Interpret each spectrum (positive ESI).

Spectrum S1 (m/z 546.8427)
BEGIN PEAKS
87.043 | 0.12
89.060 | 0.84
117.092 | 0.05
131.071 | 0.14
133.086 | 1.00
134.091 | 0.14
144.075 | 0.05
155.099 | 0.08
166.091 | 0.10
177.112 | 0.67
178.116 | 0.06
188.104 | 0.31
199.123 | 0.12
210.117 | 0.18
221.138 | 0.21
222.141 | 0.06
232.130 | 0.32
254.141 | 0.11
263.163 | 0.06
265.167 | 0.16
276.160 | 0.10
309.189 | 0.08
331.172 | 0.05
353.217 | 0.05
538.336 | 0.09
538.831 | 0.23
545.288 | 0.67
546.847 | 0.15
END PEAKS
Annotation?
By mass alone: 133.086 C6H13O3+, 131.071 C6H11O3+, 89.060 C4H9O2+. No confident formula. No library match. RT 3.7 min.

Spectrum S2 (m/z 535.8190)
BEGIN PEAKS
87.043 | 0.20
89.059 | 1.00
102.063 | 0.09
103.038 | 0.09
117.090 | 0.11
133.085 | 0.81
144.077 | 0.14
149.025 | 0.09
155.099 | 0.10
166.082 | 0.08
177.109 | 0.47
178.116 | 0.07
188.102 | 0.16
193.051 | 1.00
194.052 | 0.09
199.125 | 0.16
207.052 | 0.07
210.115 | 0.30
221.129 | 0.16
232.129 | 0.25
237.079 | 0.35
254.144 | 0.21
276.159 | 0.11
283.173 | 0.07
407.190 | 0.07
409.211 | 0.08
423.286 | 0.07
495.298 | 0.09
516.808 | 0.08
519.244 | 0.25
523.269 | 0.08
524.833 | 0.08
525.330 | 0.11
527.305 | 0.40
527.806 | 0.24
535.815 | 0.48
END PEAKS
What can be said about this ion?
By mass alone: 144.077 C5H10N3O2+, 103.038 C4H7O3+, 89.059 C4H9O2+, 87.043 C4H7O2+. No confident formula. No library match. RT 3.6 min.

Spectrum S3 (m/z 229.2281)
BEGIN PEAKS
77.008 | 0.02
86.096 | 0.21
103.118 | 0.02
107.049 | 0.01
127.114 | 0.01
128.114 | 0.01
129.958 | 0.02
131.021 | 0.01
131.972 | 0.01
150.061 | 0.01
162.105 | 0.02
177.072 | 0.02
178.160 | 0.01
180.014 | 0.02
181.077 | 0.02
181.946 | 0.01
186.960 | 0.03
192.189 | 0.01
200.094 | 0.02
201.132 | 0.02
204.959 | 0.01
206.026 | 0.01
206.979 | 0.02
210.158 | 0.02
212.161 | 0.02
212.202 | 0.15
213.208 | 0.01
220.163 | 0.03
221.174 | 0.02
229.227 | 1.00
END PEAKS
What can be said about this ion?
Ion C13H29N2O+, likely [M+H]+ of C13H28N2O; structure open. RT 3.6 min.

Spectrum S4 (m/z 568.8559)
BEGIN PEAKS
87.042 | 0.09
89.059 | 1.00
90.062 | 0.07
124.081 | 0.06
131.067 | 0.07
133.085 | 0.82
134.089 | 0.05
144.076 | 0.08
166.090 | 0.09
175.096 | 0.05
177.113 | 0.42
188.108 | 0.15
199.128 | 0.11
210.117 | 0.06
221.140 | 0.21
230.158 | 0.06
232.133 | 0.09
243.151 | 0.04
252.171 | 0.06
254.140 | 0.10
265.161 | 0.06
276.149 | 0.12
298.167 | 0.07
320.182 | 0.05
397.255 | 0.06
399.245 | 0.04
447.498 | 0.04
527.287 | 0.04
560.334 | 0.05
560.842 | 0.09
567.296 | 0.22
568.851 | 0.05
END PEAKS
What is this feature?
By mass alone: 144.076 C5H10N3O2+, 89.059 C4H9O2+. No confident formula. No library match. RT 3.7 min.

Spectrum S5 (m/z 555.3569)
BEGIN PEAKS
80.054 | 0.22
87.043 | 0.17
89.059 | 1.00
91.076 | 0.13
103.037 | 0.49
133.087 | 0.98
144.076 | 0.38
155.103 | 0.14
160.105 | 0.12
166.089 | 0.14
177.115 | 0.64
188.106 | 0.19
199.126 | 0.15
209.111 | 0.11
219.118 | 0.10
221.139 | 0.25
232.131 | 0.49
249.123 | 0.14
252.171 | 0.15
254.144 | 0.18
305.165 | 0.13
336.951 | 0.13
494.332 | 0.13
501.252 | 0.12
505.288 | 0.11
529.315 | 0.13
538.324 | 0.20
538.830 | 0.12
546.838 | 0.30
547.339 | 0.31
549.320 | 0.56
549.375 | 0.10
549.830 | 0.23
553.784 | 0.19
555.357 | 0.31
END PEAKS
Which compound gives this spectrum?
By mass alone: 144.076 C5H10N3O2+, 91.076 C4H11O2+. No confident formula. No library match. RT 3.7 min.

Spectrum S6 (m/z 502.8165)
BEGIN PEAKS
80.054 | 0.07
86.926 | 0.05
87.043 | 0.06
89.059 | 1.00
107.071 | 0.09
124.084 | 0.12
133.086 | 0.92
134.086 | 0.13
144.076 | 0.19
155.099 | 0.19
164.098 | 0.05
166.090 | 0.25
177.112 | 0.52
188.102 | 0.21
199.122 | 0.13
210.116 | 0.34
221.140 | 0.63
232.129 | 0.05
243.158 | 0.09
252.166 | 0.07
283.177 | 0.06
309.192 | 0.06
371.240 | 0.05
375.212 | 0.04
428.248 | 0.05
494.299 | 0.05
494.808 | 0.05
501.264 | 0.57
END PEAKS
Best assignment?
By mass alone: 144.076 C5H10N3O2+, 133.086 C6H13O3+, 89.059 C4H9O2+. No confident formula. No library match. RT 3.6 min.

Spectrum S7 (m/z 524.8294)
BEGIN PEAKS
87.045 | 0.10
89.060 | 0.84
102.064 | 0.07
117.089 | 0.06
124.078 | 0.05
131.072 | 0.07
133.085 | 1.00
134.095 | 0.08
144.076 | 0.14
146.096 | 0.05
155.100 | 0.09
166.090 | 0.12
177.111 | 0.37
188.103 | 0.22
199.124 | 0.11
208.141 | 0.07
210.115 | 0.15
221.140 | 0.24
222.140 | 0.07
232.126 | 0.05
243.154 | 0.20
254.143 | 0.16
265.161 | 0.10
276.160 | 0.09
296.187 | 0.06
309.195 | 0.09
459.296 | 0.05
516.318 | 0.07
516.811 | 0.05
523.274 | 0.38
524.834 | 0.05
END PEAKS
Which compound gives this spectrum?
By mass alone: 144.076 C5H10N3O2+, 89.060 C4H9O2+. No confident formula. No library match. RT 3.6 min.

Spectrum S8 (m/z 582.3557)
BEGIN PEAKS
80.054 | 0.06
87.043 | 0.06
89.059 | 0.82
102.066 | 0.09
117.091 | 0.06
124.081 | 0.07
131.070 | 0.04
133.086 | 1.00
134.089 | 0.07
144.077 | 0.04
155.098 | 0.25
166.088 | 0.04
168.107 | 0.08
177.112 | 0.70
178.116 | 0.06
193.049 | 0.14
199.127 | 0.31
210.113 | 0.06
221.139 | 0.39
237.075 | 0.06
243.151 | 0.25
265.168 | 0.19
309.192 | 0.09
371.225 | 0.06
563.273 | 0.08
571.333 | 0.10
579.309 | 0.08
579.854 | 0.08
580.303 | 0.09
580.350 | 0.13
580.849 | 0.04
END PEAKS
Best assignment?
By mass alone: 133.086 C6H13O3+, 117.091 C6H13O2+, 102.066 C3H8N3O+, 89.059 C4H9O2+. No confident formula. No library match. RT 3.7 min.

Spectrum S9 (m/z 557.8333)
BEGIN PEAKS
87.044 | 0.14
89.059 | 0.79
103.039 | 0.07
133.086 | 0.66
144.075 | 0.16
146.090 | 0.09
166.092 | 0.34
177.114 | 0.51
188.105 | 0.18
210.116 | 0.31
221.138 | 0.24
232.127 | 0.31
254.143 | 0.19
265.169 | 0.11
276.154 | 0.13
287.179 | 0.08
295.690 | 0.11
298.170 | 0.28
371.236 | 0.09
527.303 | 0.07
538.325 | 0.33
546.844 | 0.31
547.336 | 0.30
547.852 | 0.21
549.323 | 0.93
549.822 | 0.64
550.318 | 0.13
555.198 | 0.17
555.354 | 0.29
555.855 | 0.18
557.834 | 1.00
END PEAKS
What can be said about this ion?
By mass alone: 133.086 C6H13O3+, 103.039 C4H7O3+, 89.059 C4H9O2+, 87.044 C4H7O2+. No confident formula. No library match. RT 3.7 min.

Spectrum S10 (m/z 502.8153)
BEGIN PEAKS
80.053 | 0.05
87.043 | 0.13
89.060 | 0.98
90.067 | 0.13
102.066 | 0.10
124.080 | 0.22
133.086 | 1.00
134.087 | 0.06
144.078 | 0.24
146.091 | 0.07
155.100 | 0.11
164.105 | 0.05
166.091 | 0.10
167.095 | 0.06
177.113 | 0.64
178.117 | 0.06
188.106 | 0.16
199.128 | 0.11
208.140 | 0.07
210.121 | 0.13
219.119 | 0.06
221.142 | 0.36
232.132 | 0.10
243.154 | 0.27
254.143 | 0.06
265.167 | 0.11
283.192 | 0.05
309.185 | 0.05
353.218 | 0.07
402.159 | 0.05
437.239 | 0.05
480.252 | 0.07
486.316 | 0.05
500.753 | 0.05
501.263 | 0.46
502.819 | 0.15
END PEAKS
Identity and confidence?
By mass alone: 133.086 C6H13O3+, 102.066 C3H8N3O+, 89.060 C4H9O2+, 87.043 C4H7O2+. No confident formula. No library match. RT 3.6 min.

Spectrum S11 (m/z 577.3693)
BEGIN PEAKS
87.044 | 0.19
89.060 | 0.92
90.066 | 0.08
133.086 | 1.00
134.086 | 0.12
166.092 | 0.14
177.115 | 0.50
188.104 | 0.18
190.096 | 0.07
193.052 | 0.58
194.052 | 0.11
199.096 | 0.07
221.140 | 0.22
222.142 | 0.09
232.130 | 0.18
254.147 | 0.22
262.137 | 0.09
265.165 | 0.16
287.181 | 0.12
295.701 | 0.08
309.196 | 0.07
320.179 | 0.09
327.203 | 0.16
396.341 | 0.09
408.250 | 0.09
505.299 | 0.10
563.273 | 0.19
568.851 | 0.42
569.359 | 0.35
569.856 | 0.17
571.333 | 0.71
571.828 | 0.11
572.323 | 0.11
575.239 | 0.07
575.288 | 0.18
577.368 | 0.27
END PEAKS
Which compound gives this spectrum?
By mass alone: 133.086 C6H13O3+, 89.060 C4H9O2+, 87.044 C4H7O2+. No confident formula. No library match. RT 3.7 min.

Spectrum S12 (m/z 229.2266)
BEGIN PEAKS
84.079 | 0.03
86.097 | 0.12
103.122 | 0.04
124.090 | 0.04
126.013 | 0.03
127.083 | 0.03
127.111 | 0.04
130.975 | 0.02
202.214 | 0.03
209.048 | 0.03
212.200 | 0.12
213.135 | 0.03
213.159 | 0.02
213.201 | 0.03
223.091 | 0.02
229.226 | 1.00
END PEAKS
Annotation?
Best ion formula, uncertain: C13H29N2O+. A better scan would help confirm this. RT 3.7 min.

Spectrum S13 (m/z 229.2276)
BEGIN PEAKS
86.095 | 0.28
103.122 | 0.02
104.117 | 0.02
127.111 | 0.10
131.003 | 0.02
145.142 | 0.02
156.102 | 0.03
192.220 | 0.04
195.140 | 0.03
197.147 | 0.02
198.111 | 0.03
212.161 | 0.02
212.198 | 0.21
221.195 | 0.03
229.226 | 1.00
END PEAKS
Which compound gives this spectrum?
Ion C13H29N2O+, likely [M+H]+ of C13H28N2O; structure open. A better scan would help confirm this. RT 3.6 min.
Peak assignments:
  86.095 = C5H12N+
  103.122 = C5H15N2+
  127.111 = C8H15O+
  229.226 = precursor

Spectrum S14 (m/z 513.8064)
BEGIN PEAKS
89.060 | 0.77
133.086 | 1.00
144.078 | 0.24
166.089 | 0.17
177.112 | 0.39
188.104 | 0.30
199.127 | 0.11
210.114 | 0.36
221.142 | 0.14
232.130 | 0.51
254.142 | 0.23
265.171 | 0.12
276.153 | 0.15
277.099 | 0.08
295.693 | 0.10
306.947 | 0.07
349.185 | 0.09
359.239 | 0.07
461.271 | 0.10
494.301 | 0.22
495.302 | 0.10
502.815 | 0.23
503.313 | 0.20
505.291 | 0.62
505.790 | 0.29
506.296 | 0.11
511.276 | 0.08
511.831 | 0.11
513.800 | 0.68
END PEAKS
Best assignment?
By mass alone: 133.086 C6H13O3+, 89.060 C4H9O2+. No confident formula. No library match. RT 3.6 min.

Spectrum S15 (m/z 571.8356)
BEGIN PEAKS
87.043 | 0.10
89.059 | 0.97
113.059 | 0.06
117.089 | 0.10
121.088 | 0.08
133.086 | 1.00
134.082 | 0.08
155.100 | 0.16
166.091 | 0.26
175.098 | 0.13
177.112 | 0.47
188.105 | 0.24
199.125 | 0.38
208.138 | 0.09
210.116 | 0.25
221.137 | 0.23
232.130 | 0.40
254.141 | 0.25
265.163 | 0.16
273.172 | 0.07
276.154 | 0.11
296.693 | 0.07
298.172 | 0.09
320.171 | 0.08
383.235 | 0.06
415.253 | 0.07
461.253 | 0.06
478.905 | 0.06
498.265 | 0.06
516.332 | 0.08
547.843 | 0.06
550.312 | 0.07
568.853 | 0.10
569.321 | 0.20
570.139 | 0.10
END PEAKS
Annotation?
By mass alone: 133.086 C6H13O3+, 113.059 C6H9O2+, 89.059 C4H9O2+. No confident formula. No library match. RT 3.7 min.

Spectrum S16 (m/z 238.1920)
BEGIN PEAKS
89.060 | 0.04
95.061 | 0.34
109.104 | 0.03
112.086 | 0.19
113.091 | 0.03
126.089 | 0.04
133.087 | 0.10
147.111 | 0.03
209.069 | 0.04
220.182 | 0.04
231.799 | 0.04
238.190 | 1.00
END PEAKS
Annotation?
Ion C13H24N3O+, likely [M+H]+ of C13H23N3O; structure open. A better scan would help confirm this. RT 3.6 min.
Peak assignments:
  95.061 = C5H7N2+
  112.086 = C5H10N3+
  238.190 = precursor

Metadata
Source: Homo sapiens
Mass spectrometer: maXis impact HD
Sample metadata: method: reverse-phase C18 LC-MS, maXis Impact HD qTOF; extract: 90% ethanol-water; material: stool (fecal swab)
Study: American Gut Phase 1 - Metabolomics
Tags: human, stool, fecal, metabolome
Repository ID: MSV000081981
